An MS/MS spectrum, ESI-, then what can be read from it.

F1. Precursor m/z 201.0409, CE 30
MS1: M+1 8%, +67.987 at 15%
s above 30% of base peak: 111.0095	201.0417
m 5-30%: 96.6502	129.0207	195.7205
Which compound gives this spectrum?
Ion C8H9O6-, likely [M-H]- of C8H10O6; structure open. tR 282 s.
Peak formulas, by exact mass: 111.0095 = C5H3O3- loss of C3H6O3; 201.0417 = precursor

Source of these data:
Sample origin: Staphylococcus xylosus
Acquired on: Thermo Orbitrap Exploris 120
Run details: group: psychrophile; method: negative ion mode; material: sterilized milk culture; strain: isolate E63; treatment: psychrophilic isolate inoculated, 6.5 C for 10 days; chromatography: Reversed phase; ACQUITY UPLC HSS T3 (150 x 2.1mm,1.8um)
Data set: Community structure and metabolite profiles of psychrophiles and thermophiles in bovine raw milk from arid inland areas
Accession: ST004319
